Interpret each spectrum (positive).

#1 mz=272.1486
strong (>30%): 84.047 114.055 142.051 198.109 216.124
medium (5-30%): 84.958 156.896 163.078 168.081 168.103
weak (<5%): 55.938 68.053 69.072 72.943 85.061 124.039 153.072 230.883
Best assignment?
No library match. Formula: undetermined. Small ions: 142.051 C6H8NO3+, 114.055 C5H8NO2+. Eluted at 479 s.

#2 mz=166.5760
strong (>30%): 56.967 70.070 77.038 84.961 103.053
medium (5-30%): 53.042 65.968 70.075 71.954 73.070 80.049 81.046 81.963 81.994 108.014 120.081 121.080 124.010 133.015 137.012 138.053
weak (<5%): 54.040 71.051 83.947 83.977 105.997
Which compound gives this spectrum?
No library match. Formula: undetermined. Eluted at 468 s.

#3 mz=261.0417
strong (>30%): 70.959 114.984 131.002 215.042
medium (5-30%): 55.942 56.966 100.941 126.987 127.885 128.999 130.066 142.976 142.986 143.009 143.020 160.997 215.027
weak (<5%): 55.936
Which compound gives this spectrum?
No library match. Formula: undetermined. Losses from the precursor: C5H8O4 to 128.999, C6H10O4 to 114.984. Small ions: 130.066 C9H8N+. Possible markers: 130.066 (indole methylene). Eluted at 465 s.

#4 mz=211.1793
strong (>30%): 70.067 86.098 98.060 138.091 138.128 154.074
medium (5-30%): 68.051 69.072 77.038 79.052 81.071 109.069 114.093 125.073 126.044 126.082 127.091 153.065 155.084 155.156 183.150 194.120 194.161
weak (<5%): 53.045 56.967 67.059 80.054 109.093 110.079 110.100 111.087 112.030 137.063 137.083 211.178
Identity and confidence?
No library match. Formula: undetermined. Small ions: 138.128 C9H16N+. Eluted at 478 s.

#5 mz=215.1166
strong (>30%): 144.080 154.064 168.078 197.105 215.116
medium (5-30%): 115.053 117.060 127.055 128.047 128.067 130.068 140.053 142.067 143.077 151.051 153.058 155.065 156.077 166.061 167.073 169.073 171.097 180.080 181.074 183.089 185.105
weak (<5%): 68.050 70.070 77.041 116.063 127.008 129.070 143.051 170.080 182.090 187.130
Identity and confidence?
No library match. Formula: undetermined. Losses from the precursor: H2O + NH3 to 180.080. Eluted at 474 s.

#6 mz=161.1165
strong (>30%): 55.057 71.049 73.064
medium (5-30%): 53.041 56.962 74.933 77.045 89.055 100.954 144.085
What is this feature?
Ion C8H17O3+, likely [M+H]+ of C8H16O3; structure open. Much of the strong signal is not assigned to this ion. Eluted at 465 s.

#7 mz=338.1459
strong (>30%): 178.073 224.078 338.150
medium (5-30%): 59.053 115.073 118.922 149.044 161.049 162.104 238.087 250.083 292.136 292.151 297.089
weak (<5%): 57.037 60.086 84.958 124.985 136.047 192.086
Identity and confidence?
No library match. Formula: undetermined. Eluted at 466 s.

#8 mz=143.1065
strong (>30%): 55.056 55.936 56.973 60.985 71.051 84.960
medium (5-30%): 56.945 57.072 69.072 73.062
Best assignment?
Best ion formula, uncertain: C8H15O2+. This ion alone may not settle the call. Much of the strong signal is not assigned to this ion. Eluted at 466 s.

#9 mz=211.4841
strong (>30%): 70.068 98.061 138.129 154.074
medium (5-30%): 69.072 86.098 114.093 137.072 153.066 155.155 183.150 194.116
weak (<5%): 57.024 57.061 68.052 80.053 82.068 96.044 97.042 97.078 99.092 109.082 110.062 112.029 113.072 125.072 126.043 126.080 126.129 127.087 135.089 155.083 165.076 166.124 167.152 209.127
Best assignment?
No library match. Formula: undetermined. Eluted at 469 s.

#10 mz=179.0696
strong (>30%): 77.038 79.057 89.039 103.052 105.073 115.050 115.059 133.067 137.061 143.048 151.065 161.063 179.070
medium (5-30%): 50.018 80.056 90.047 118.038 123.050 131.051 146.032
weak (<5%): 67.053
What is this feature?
Ion C10H11O3+, likely [M+H]+ of C10H10O3; structure open. Eluted at 465 s.

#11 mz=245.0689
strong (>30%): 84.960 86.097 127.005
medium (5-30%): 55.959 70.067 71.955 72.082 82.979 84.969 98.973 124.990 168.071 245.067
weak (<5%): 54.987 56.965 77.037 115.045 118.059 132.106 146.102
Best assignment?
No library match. Formula: undetermined. Small ions: 86.097 C5H12N+, 72.082 C4H10N+. Possible markers: 86.097 (leucine or isoleucine immonium). Eluted at 465 s.

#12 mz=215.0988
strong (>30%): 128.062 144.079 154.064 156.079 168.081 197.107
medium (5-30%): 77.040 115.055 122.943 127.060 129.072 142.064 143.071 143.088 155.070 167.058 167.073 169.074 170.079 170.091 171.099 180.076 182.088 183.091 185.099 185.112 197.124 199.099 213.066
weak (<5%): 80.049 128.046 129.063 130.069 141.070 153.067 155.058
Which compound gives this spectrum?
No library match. Formula: undetermined. Eluted at 476 s.

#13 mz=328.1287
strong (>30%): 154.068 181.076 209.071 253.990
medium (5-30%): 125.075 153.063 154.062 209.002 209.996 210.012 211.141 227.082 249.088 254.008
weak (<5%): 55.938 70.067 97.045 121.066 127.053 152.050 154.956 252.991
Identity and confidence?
Best ion formula, uncertain: C17H18N3O4+. Eluted at 465 s.
Candidates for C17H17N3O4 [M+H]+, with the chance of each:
- CC(O)C(NC(=O)c1cccc(N=Nc2ccccc2)c1)C(=O)O (in silico): 0.14
- not listed: 0.86
Peak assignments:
- 127.053 = C10H7+
- 152.050 = C11H6N+ (loss of C6H12N2O4)
- 154.062 = C6H8N3O2+ (loss of C11H10O2)
- 181.076 = C12H9N2+ (loss of C5H9NO4)
- 209.071 = C13H9N2O+ (loss of C4H9NO3)
- 227.082 = C13H11N2O2+ (loss of C4H7NO2)
- 249.088 = C12H13N2O4+ (loss of C5H5N)

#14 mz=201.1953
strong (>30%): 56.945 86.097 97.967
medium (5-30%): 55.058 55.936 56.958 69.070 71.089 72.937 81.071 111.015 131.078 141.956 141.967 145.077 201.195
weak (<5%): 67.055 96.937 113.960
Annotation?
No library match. Formula: undetermined. Small ions: 86.097 C5H12N+, 69.070 C5H9+. Possible markers: 86.097 (leucine or isoleucine immonium). Eluted at 465 s.

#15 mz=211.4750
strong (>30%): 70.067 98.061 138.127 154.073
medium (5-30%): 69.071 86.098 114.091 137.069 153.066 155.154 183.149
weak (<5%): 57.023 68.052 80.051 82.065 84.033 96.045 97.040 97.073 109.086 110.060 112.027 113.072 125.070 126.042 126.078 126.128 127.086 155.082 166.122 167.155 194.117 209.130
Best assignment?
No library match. Formula: undetermined. Eluted at 473 s.

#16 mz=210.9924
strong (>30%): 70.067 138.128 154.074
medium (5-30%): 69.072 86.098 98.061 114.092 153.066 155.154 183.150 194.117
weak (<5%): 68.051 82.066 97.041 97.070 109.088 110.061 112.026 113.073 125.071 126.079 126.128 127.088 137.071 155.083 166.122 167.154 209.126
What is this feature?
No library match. Formula: undetermined. Eluted at 468 s.

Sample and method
Source given for the study: vinegar
Mass spectrometer: Agilent 5977B,  TripleTOF5600
Sample: material: commercial vinegar
Study: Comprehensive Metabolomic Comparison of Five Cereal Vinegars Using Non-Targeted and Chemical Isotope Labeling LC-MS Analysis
